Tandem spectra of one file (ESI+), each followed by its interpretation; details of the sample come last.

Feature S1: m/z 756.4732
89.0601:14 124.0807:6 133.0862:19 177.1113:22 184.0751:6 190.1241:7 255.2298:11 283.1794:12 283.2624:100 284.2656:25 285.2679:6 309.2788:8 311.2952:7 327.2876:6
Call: Low-mass fragments fit 89.0601 C4H9O2+. Retention time: 6.8 min.

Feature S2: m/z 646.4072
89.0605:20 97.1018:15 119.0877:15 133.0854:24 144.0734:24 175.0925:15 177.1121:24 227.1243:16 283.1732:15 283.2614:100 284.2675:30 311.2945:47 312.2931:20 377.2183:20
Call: Low-mass fragments fit 97.1018 C7H13+, 89.0605 C4H9O2+. Commonly read as 89.0605 (polyethylene glycol unit), though other structures fit. Retention time: 6.9 min.

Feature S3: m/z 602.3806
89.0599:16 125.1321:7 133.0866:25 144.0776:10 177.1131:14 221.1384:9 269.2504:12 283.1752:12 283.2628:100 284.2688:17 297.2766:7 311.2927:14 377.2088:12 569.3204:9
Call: Low-mass fragments fit 125.1321 C9H17+, 89.0599 C4H9O2+. Commonly read as 89.0599 (polyethylene glycol unit), though other structures fit. Retention time: 6.9 min.

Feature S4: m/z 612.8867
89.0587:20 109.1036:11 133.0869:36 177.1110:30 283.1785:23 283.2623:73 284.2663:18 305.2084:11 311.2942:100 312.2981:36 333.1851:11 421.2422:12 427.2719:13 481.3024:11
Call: Low-mass fragments fit 89.0587 C4H9O2+. Commonly read as 89.0587 (polyethylene glycol unit), though other structures fit. Retention time: 6.9 min.

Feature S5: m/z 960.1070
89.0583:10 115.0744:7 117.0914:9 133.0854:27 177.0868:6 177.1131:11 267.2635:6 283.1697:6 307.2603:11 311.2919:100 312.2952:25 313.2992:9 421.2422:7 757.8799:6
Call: Low-mass fragments fit 117.0914 C6H13O2+. Retention time: 7.1 min.

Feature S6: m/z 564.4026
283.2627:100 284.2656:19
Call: Candidate ion formulas, none certain: C36H54NO4+, score 0.09. Retention time: 7.3 min.

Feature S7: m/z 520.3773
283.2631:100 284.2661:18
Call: Candidate ion formulas, none certain: C34H50NO3+, score 0.26. Retention time: 7.3 min.

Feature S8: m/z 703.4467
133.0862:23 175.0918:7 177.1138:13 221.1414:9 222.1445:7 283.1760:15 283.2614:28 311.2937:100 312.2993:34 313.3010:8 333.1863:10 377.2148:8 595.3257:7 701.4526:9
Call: Ion formula probably C37H67O10S+. (p = 0.52). Retention time: 7.5 min.
Possible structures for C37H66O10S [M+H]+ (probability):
CCCCCCCCCCCCCCCCCC(=O)OCCOCCOCCOCCOCCOCCOS(=O)(=O)c1ccc(C)cc1 (0.32)
not listed (0.68)
Assigned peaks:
283.1760 C12H27O7+

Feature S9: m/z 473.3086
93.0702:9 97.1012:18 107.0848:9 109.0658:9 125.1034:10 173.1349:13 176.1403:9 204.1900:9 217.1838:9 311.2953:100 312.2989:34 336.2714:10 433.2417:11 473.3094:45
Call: Low-mass fragments fit 109.0658 C7H9O+, 107.0848 C8H11+, 97.1012 C7H13+, 93.0702 C7H9+. Retention time: 7.9 min.

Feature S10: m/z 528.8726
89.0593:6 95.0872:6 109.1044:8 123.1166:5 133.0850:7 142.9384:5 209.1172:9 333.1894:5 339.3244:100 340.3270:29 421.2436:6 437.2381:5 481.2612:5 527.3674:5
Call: Low-mass fragments fit 123.1166 C9H15+, 89.0593 C4H9O2+. Retention time: 8.4 min.

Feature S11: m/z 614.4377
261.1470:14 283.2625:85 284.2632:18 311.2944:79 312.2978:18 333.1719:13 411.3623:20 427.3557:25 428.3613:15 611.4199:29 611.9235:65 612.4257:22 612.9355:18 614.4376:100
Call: Unassigned. Retention time: 8.5 min.

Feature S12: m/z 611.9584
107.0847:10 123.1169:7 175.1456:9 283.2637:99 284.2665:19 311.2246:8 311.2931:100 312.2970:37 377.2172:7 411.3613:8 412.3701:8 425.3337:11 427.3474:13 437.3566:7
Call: Low-mass fragments fit 123.1169 C9H15+. Retention time: 8.5 min.

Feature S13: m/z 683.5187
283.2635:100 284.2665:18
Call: Candidate ion formulas, none certain: C38H71N2O8+, score 0.08. Retention time: 8.6 min.

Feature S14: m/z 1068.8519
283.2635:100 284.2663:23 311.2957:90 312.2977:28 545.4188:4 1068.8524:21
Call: [M+NH4]+ of C58H114O15; probably CCCCCCCCCCCCCCCCCC(=O)OCCOCCOCCOCCOCCOCCOCCOCCOCCOCCOCCOCCOC(=O)CCCCCCCCCCCCCCC or a near isomer. (p = 0.74). Retention time: 9.1 min.
Possible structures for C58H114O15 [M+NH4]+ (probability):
CCCCCCCCCCCCCCCCCC(=O)OCCOCCOCCOCCOCCOCCOCCOCCOCCOCCOCCOCCOC(=O)CCCCCCCCCCCCCCC (0.74)
not listed (0.26)

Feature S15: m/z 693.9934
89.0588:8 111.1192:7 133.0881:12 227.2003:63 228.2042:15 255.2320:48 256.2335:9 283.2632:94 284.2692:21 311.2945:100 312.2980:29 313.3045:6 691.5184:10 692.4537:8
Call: Low-mass fragments fit 89.0588 C4H9O2+. Retention time: 9.6 min.

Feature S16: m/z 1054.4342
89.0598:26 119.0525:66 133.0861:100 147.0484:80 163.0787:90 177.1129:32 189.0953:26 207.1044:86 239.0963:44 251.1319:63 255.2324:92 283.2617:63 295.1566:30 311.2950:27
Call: Low-mass fragments fit 89.0598 C4H9O2+. Commonly read as 89.0598 (polyethylene glycol unit), though other structures fit. Retention time: 9.8 min.

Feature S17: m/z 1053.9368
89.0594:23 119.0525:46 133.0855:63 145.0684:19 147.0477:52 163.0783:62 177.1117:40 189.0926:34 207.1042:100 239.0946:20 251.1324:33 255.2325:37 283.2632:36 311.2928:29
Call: Low-mass fragments fit 89.0594 C4H9O2+. Commonly read as 89.0594 (polyethylene glycol unit), though other structures fit. Retention time: 9.9 min.

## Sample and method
Species: Homo sapiens
MS platform: maXis
Study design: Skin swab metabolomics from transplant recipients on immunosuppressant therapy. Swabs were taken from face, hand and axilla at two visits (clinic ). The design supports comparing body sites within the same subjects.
Run details: treatment: immunosuppressant therapy after organ transplant; method: reverse phase C18, ESI positive, maXis Impact HD; time: clinic visit; clinical group: transplant recipients, chronic illness; material: face skin swab; extract: methanol 100%; side: Right
Dataset: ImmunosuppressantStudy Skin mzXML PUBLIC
